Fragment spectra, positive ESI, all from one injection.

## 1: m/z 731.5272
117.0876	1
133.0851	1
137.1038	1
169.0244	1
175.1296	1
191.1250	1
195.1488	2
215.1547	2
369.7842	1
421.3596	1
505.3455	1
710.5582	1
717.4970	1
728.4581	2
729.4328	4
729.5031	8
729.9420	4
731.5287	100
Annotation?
Tentative composition C38H76NaO11+. Another ion of the same compound would help confirm this. It comes off at 5.7 min.

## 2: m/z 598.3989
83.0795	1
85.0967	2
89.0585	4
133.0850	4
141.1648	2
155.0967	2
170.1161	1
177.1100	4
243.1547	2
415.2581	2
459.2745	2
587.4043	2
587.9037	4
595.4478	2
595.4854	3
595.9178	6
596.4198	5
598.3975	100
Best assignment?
By mass alone: 141.1648 C10H21+, 89.0585 C4H9O2+. Commonly read as 89.0585 (polyethylene glycol unit), though other structures fit. No confident formula. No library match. It comes off at 5.9 min.

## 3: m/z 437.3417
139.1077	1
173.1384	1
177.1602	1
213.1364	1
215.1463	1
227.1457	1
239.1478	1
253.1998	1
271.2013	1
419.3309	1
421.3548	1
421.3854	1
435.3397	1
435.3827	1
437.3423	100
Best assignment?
Tentative composition C30H45O2+. This scan alone may not settle the call. It comes off at 5.7 min.

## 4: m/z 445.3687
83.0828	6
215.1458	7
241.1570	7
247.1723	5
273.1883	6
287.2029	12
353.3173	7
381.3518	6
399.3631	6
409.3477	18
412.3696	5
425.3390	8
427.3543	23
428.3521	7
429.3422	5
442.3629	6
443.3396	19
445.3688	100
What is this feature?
Tentative composition C29H49O3+. It comes off at 5.7 min.

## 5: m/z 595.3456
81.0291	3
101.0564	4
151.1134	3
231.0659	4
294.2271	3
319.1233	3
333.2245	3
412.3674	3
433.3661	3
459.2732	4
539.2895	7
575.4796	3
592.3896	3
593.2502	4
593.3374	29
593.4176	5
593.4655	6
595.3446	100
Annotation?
Tentative composition C30H52NaO10+. Another ion of the same compound would help confirm this. It comes off at 5.6 min.

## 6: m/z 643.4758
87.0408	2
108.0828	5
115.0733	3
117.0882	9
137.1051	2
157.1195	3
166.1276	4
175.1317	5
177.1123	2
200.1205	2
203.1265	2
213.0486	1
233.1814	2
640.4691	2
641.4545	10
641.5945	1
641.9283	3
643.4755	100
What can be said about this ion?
Ion formula C36H67O9+; adduct and structure open. This scan alone may not settle the call. It comes off at 5.7 min.

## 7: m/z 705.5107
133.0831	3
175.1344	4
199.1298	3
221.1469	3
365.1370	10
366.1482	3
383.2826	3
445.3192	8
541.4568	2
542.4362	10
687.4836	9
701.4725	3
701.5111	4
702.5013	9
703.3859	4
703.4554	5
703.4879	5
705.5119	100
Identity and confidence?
Tentative composition C36H74NaO11+. Another ion of the same compound would help confirm this. It comes off at 5.6 min.

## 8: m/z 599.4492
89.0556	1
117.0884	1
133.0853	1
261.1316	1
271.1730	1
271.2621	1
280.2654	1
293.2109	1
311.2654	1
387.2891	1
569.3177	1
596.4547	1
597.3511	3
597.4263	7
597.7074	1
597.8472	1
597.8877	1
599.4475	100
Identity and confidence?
Tentative composition C32H64NaO8+. Another ion of the same compound would help confirm this. It comes off at 5.7 min.

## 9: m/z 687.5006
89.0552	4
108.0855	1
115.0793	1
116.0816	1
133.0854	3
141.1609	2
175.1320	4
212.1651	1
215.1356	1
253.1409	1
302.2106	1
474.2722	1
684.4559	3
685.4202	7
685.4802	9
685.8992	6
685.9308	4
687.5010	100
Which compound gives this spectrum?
Tentative composition C36H72NaO10+. Another ion of the same compound would help confirm this. It comes off at 5.7 min.

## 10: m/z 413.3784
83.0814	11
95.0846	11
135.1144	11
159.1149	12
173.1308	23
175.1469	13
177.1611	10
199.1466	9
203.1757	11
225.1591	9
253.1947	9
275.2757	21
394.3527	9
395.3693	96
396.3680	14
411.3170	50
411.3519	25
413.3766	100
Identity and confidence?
Tentative composition C29H49O+. Confidence 0.59. It comes off at 5.7 min.
Annotated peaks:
- 413.3766 C29H49O+ (precursor)
- 395.3693 C29H47+
- 199.1466 C15H19+
- 177.1611 C13H21+
- 175.1469 C13H19+
- 173.1308 C13H17+
- 159.1149 C12H15+
- 95.0846 C7H11+
Chance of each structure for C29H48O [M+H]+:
- 4,4-dimethyl-8,14-cholestadien-3beta-ol, CC(C)CCCC(C)C1CC=C2C3=C(CCC21C)C1(C)CCC(O)C(C)(C)C1CC3 (0.05)
- CCC(CCC(C)C1CCC2C3C=CC4(O)CC=CCC4(C)C3CCC12C)C(C)C (0.04)
- CC(CO)=C(C)CCC(C)C1CCC2C3=C(CCC21C)C1(C)CCCC(C)C1CC3 (0.03)
- other (0.88)

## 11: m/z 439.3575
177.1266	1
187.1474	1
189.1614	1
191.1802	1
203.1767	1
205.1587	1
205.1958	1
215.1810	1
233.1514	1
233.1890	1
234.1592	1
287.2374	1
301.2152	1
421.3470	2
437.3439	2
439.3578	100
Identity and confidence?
Tentative composition C30H47O2+. Confidence 0.90. It comes off at 5.9 min.
Annotated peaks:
- 439.3578 C30H47O2+ (precursor)
- 421.3470 C30H45O+
- 301.2152 C20H29O2+
- 287.2374 C20H31O+
- 233.1890 C16H25O+
- 233.1514 C15H21O2+
- 205.1958 C15H25+
- 205.1587 C14H21O+
- 203.1767 C15H23+
- 191.1802 C14H23+
- 189.1614 C14H21+
- 187.1474 C14H19+
- 177.1266 C12H17O+

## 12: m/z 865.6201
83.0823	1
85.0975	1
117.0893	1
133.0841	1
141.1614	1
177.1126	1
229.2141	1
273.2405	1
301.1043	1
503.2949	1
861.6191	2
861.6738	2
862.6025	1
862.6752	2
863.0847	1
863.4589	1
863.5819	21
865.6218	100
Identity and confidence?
Tentative composition C44H90NaO14+. Another ion of the same compound would help confirm this. It comes off at 6.0 min.

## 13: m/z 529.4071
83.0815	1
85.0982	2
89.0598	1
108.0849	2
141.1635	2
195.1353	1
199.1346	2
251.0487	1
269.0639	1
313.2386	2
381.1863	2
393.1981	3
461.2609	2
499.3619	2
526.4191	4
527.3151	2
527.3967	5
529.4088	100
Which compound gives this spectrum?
Ion formula C28H58NaO7+; adduct and structure open. Another ion of the same compound would help confirm this. It comes off at 5.7 min.

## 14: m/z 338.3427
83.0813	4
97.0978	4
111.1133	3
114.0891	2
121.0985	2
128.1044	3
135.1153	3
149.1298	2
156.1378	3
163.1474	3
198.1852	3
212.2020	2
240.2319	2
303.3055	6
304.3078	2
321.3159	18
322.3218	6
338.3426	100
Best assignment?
A weak lead: FA 22:1 amide, C22H43NO, [M+H]+. Confidence 0.50. It comes off at 5.9 min.
Annotated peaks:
- 338.3426 C22H44NO+ (precursor)
- 321.3159 C22H41O+
- 303.3055 C22H39+
- 240.2319 C15H30NO+
- 212.2020 C13H26NO+
- 198.1852 C12H24NO+
- 163.1474 C12H19+
- 156.1378 C9H18NO+
- 135.1153 C10H15+

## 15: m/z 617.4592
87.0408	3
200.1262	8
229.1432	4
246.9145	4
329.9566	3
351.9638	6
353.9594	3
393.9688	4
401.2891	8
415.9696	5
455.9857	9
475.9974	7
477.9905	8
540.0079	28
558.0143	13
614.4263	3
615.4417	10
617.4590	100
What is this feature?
Ion formula C32H66NaO9+; adduct and structure open. Another ion of the same compound would help confirm this. It comes off at 5.7 min.

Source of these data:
Source: Homo sapiens
Acquired on: maXis
Study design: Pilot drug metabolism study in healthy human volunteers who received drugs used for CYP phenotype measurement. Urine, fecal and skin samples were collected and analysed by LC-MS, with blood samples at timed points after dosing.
Clinical group: healthy
Material: skin
Study: DrugMetabolism
